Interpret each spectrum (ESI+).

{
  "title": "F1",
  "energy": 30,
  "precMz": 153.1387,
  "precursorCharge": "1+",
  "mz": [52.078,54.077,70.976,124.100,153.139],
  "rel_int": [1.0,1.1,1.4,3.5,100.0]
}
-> The ion is C9H17N2+. tR 0.6 min.

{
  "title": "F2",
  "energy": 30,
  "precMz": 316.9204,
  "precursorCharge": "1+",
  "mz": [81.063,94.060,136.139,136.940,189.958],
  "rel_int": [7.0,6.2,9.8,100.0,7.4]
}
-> Reads as inorganic or metal-containing ion. (p = 0.65). tR 0.6 min.

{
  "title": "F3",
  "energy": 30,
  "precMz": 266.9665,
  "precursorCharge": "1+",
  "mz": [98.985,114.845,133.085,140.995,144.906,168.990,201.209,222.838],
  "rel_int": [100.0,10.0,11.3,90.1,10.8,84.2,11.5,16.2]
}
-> Tentatively 2,3-Bisphosphoglyceric acid, O=C(O)C(COP(=O)(O)O)OP(=O)(O)O (C3H8O10P2, [M+H]+). Likely class: Organic phosphonic acids and derivatives. (p = 0.64). tR 0.6 min.
Ranked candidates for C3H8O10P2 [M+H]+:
2,3-Bisphosphoglyceric acid, O=C(O)C(COP(=O)(O)O)OP(=O)(O)O 64%
1,3-Bisphosphoglyceric acid, O=C(OP(=O)(O)O)C(O)COP(=O)(O)O 9%
(1,2-dihydroxy-3-oxo-3-phosphonooxypropyl)phosphonic acid, O=C(OP(=O)(O)O)C(O)C(O)P(=O)(O)O 3%
other 24%
Annotated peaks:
98.985 H4O4P+
140.995 C2H6O5P+
168.990 C3H6O6P+ (H3PO4 lost)

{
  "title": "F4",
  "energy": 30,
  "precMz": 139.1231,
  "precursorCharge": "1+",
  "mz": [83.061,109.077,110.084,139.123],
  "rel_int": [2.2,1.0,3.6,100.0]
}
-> Likely formula C8H14N2 ([M+H]+, ion C8H15N2+). (p = 0.81). tR 0.7 min.
Annotated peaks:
83.061 C4H7N2+ (C4H8 lost)
109.077 C6H9N2+ (C2H6 lost)
139.123 C8H15N2+ precursor

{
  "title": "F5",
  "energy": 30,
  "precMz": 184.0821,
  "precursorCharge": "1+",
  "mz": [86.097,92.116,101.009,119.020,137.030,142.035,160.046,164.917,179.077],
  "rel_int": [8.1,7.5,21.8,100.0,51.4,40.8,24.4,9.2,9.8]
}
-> Probably not a sample metabolite as such: magnesium adduct ion, MgC7H14NO3+. (p = 0.67). tR 0.7 min.

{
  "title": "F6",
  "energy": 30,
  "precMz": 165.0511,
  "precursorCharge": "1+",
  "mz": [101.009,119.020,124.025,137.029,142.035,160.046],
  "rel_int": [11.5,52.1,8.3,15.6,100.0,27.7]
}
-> Probably not a sample metabolite as such: magnesium adduct ion, MgC6H9N2O2+. (p = 0.94). tR 0.7 min.

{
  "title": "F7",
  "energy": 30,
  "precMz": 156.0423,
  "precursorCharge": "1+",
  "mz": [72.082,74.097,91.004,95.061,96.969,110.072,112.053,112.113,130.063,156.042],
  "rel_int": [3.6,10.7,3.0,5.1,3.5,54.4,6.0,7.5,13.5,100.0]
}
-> Neutral losses: CO2 to 112.053. Fragments with one fitting formula: 72.082 C4H10N+. No formula scored well. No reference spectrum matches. tR 0.7 min.

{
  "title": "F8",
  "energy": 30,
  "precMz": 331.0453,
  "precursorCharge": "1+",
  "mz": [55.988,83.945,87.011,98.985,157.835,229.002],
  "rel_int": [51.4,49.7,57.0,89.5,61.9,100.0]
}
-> Reads as inorganic or metal-containing ion. (p = 0.65). tR 0.7 min.

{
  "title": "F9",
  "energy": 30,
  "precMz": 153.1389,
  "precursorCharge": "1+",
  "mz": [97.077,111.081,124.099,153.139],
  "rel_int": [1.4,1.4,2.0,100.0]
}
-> Best ion formula, uncertain: C9H17N2+. (p = 0.82). tR 0.7 min.
Annotated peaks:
97.077 C5H9N2+ (C4H8 lost)
153.139 C9H17N2+ precursor

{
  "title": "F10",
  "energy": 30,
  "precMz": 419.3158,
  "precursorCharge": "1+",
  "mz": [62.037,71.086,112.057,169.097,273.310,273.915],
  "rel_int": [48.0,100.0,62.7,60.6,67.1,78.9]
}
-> Best ion formula, uncertain: C26H43O4+. Some main peaks are unassigned, so the spectrum may be mixed. tR 0.8 min.

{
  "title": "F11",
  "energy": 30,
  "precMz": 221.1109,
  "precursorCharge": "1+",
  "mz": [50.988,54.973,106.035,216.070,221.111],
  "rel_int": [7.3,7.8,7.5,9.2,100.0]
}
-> Best ion formula, uncertain: C12H17N2S+. A better scan would help confirm this. tR 0.8 min.

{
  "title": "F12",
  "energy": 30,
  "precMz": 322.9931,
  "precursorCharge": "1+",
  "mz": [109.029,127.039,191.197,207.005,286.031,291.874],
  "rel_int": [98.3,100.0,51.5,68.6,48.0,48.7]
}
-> The ion is C6H13O11P2+. Some main peaks are unassigned, so the spectrum may be mixed. tR 0.8 min.

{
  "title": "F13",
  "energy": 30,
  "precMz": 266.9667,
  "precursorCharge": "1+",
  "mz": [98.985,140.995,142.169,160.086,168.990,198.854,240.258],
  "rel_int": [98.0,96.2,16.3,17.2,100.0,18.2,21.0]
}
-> Best ion formula, uncertain: C3H9O10P2+. A better scan would help confirm this. (p = 0.85). tR 0.8 min.
Annotated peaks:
98.985 H4O4P+
140.995 C2H6O5P+

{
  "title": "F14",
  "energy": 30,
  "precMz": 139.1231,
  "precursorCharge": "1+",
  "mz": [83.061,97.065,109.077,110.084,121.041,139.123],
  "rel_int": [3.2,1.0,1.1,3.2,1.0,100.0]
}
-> The ion is C8H15N2+. (p = 1.00). tR 0.8 min.
Ranked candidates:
C4mim, CCCCn1cc[n+](C)c1 as [M]+ 30%
4-butan-2-yl-1-methylimidazole, CCC(C)c1cn(C)cn1 as [M+H]+ 3%
other 67%
Annotated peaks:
83.061 C4H7N2+ (C4H8 lost)
109.077 C6H9N2+ (C2H6 lost)
139.123 C8H15N2+ precursor

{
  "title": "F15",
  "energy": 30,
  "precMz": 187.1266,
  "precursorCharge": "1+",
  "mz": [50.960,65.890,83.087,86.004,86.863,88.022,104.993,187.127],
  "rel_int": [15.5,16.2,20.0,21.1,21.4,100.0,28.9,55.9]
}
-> [M+H]+ of C9H18N2S, probably 3-cyclohexyl-1,1-dimethylthiourea, CN(C)C(=S)NC1CCCCC1. A better scan would help confirm this. (p = 0.73) The spectrum may be mixed. tR 0.8 min.
Ranked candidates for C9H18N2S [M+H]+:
3-cyclohexyl-1,1-dimethylthiourea, CN(C)C(=S)NC1CCCCC1 73%
other 27%
Annotated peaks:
83.087 C6H11+ (*C1CCCCC1)
88.022 C3H6NS+ (C6H13N lost)
187.127 C9H19N2S+ precursor

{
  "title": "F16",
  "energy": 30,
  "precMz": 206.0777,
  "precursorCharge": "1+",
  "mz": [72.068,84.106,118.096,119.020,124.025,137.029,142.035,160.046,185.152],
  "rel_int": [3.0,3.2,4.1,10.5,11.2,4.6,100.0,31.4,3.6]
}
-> Probably not a sample metabolite as such: magnesium adduct ion, MgC8H12N3O2+. (p = 0.63). tR 0.8 min.

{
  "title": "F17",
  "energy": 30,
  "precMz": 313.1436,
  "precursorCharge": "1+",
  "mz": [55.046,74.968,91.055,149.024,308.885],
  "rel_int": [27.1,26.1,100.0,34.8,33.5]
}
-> Likely Benzyl butyl phthalate, CCCCOC(=O)c1ccccc1C(=O)OCc1ccccc1 or a close isomer (C19H20O4, [M+H]+). Likely class: Benzene and substituted derivatives. (p = 0.73). tR 0.8 min.
Ranked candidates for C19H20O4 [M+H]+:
Benzyl butyl phthalate, CCCCOC(=O)c1ccccc1C(=O)OCc1ccccc1 73%
4-O-benzyl 1-O-butyl benzene-1,4-dicarboxylate, CCCCOC(=O)c1ccc(C(=O)OCc2ccccc2)cc1 4%
4-(5-phenylpentoxycarbonyl)benzoic acid, O=C(O)c1ccc(C(=O)OCCCCCc2ccccc2)cc1 3%
other 20%
Annotated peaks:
91.055 C7H7+
149.024 C8H5O3+

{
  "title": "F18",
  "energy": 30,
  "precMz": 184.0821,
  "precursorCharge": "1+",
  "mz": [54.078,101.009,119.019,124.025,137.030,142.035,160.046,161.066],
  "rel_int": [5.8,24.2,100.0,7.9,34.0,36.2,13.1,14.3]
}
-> Probably not a sample metabolite as such: magnesium adduct ion, MgC7H14NO3+. (p = 0.67). tR 0.8 min.

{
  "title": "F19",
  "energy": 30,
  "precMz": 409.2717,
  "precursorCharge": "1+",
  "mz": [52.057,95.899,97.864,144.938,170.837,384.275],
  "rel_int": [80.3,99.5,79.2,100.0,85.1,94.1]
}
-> The ion is C22H42KO4+. Another ion of the same compound would help confirm this. Some main peaks are unassigned, so the spectrum may be mixed. tR 0.8 min.

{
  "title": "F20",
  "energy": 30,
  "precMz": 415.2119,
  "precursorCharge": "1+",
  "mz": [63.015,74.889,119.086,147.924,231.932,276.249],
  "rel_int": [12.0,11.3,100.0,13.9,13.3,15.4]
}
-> Best ion formula, uncertain: C24H31O6+. (p = 0.60). tR 0.9 min.
Ranked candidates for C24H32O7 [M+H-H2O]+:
Schizandrin, COc1cc2c(c(OC)c1OC)-c1c(cc(OC)c(OC)c1OC)CC(C)(O)C(C)C2 47%
other 53%
Annotated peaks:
119.086 C9H11+

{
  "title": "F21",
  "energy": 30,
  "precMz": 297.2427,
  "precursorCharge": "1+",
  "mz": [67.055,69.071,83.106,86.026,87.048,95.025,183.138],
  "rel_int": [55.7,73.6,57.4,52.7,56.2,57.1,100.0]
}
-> Best ion formula, uncertain: C18H33O3+. (p = 0.86). tR 0.9 min.
Annotated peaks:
67.055 C5H7+
69.071 C5H9+
183.138 C11H19O2+

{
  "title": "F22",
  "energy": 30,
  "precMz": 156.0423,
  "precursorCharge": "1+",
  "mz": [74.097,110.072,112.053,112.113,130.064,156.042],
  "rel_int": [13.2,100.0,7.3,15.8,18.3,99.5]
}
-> No formula scored well. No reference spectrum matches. tR 0.9 min.

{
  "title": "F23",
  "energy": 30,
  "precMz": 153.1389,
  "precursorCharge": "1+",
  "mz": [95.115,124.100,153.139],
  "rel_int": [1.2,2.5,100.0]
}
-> The ion is C9H17N2+. A better scan would help confirm this. (p = 0.97). tR 0.9 min.

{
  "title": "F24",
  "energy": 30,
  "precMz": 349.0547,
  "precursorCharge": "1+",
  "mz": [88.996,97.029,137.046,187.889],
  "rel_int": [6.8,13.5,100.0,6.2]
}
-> Tentatively Inosine-5'-monophosphate, O=c1nc[nH]c2c1ncn2C1OC(COP(=O)(O)O)C(O)C1O (C10H13N4O8P, [M+H]+). (p = 0.52). tR 0.9 min.
Ranked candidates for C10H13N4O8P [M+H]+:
Inosine-5'-monophosphate, O=c1nc[nH]c2c1ncn2C1OC(COP(=O)(O)O)C(O)C1O 52%
O=P(O)(O)OCC1OC(n2cnc3nc(O)ncc32)C(O)C1O 4%
Inosine 2'-phosphate, O=c1nc[nH]c2c1ncn2C1OC(CO)C(O)C1OP(=O)(O)O 3%
other 41%
Annotated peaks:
97.029 C5H5O2+

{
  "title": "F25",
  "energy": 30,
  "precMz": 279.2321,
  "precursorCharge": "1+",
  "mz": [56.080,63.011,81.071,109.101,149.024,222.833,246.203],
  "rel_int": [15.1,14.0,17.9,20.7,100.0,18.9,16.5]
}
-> The ion is C18H31O2+. A better scan would help confirm this. Some main peaks are unassigned, so the spectrum may be mixed. The spectrum may be mixed. tR 0.9 min.

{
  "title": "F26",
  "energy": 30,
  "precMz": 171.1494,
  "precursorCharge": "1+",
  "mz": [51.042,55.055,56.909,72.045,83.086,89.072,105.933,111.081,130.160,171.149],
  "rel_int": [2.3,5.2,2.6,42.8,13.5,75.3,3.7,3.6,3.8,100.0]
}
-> Likely formula C9H18N2O ([M+H]+, ion C9H19N2O+). (p = 0.89). tR 0.9 min.
Ranked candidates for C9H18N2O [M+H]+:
3-Cyclohexyl-1,1-dimethylurea, CN(C)C(=O)NC1CCCCC1 28%
other 72%
Annotated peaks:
55.055 C4H7+
72.045 C3H6NO+ (C6H13N lost)
83.086 C6H11+ (C3H8N2O lost)
89.072 C3H9N2O+ (C6H10 lost)
111.081 C7H11O+ (C2H8N2 lost)
171.149 C9H19N2O+ precursor

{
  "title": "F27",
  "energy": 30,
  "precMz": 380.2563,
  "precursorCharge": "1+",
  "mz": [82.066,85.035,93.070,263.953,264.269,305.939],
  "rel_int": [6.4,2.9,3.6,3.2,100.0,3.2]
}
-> The ion is C18H39NO5P+. A better scan would help confirm this. Some main peaks are unassigned, so the spectrum may be mixed. tR 0.9 min.

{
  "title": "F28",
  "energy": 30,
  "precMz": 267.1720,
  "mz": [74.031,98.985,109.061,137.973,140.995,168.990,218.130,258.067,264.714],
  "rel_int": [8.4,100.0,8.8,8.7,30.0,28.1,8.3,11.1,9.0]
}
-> Tentatively Tributyl phosphate, CCCCOP(=O)(OCCCC)OCCCC or a related isomer (C12H27O4P, [M+H]+). Likely class: Organic phosphoric acids and derivatives. (p = 0.54) The spectrum may be mixed. tR 1.0 min.
Ranked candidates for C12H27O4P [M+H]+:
Tributyl phosphate, CCCCOP(=O)(OCCCC)OCCCC 31%
Triisobutyl phosphate, CC(C)COP(=O)(OCC(C)C)OCC(C)C 4%
other 65%
Annotated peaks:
98.985 H4O4P+

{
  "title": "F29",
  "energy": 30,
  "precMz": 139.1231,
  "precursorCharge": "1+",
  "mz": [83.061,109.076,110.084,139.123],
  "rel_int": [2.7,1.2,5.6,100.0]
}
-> Likely formula C8H14N2 ([M+H]+, ion C8H15N2+). (p = 0.81). tR 1.0 min.
Annotated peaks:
83.061 C4H7N2+ (C4H8 lost)
109.076 C6H9N2+ (C2H6 lost)
139.123 C8H15N2+ precursor

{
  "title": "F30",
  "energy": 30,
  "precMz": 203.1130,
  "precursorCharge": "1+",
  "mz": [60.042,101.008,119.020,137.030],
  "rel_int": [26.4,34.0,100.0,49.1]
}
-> Probably not a sample metabolite as such: magnesium adduct ion, MgC8H19O4+. (p = 0.61). tR 1.0 min.

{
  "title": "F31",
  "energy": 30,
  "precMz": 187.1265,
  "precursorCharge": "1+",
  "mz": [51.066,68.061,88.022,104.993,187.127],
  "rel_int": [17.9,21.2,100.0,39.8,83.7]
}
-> Tentatively 3-cyclohexyl-1,1-dimethylthiourea, CN(C)C(=S)NC1CCCCC1 (C9H18N2S, [M+H]+). A better scan would help confirm this. (p = 0.66). tR 1.0 min.
Ranked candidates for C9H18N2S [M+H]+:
3-cyclohexyl-1,1-dimethylthiourea, CN(C)C(=S)NC1CCCCC1 66%
other 34%
Annotated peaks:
88.022 C3H6NS+ (C6H13N lost)
187.127 C9H19N2S+ precursor

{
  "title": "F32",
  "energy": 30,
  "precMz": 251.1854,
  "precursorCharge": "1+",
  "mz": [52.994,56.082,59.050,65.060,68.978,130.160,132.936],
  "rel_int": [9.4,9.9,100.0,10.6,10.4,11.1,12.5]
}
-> Tentatively Tetrapropylene glycol, CC(O)COC(C)COC(C)COC(C)CO (C12H26O5, [M+H]+). Likely class: Organooxygen compounds. A better scan would help confirm this. (p = 0.63). tR 1.0 min.
Ranked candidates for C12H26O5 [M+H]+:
Tetrapropylene glycol, CC(O)COC(C)COC(C)COC(C)CO 63%
CC(O)COC(C)COCC(C)OCC(C)O 5%
other 32%
Annotated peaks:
59.050 C3H7O+

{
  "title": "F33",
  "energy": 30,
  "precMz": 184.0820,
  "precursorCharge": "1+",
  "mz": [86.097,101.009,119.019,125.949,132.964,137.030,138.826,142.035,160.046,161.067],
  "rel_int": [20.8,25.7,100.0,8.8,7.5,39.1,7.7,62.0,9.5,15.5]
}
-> Probably not a sample metabolite as such: magnesium adduct ion, MgC7H14NO3+. (p = 0.67). tR 1.0 min.

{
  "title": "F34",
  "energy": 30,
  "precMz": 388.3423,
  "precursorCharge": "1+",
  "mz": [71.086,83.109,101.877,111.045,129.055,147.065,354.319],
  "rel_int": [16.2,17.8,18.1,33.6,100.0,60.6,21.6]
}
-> Likely formula C22H42O4 ([M+NH4]+, ion C22H46NO4+). Likely class: Fatty Acyls. A better scan would help confirm this. (p = 0.91). tR 1.0 min.
Ranked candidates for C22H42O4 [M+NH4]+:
Di(2-ethylhexyl) adipate, CCCCC(CC)COC(=O)CCCCC(=O)OCC(CC)CCCC 30%
Dioctyl adipate, CCCCCCCCOC(=O)CCCCC(=O)OCCCCCCCC 21%
dioctan-2-yl hexanedioate, CCCCCCC(C)OC(=O)CCCCC(=O)OC(C)CCCCCC 6%
6-hexadecan-7-yloxy-6-oxohexanoic acid, CCCCCCCCCC(CCCCCC)OC(=O)CCCCC(=O)O 5%
6-hexadecan-8-yloxy-6-oxohexanoic acid, CCCCCCCCC(CCCCCCC)OC(=O)CCCCC(=O)O 3%
other 35%
Annotated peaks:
71.086 C5H11+
111.045 C6H7O2+
129.055 C6H9O3+
147.065 C6H11O4+

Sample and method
Source: Homo sapiens
MS platform: Thermo Q Exactive Orbitrap
Extract: methanol
Clinical group: healthy control
Material: whole blood
Method: reversed-phase C18, positive mode
Run details: disease state: Healthy control; sample source: Whole blood
Data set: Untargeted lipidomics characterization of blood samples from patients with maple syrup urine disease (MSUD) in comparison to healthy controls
